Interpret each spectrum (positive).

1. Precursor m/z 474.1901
strong (>30%): 179.0483 162.0217 [C5H8NO3S+] 130.0503 [C5H8NO3+] 308.0907 [C10H18N3O6S+ loss of C10H14O2] 233.0593
medium (5-30%): 149.0961 [C10H13O+] 263.1380 315.1947 [C18H25N3O2+•] 86.0973 [C5H12N+] 161.0962 [C11H13O+] 177.0315 201.1242 [C9H17N2O3+] 116.0163 [C4H6NOS+] 84.0448 [C4H6NO+] 142.0327 [C6H8NOS+] 144.0110 [C5H6NO2S+] 107.0488 [C7H7O+] 145.0617 [C5H9N2O3+] 76.0224 [C2H6NS+] 120.0812 [C8H10N+] 245.0584 170.0274 [C7H8NO2S+]
Interpretation: Tentative composition C20H32N3O8S+. RT 4.3 min.

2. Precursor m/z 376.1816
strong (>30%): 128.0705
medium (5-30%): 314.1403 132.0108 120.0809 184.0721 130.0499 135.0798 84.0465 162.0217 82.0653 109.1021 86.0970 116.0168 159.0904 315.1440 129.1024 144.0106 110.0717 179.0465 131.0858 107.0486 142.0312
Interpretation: Fragments with one fitting formula: 131.0858 C10H11+, 130.0499 C5H8NO3+, 129.1024 C6H13N2O+, 128.0705 C6H10NO2+, 120.0809 C8H10N+, 110.0717 C5H8N3+, 82.0653 C5H8N+. Often a marker: 120.0809 (phenylalanine immonium); isomers are possible. RT 4.3 min.

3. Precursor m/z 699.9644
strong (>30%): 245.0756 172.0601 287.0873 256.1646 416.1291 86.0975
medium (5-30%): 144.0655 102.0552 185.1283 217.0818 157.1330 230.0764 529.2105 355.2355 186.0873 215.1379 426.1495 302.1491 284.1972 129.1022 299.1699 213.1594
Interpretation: Fragments with one fitting formula: 144.0655 C6H10NO3+, 129.1022 C6H13N2O+, 102.0552 C4H8NO2+. RT 4.4 min.

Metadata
Source: Kyphosus vaigiensis
Instrument: maXis
Preparation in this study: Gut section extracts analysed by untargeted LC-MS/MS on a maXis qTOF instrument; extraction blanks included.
Material: gut (foregut or midgut)
Treatment: mixed Sargassum and Gracilaria diet
Setting: farmed
Project: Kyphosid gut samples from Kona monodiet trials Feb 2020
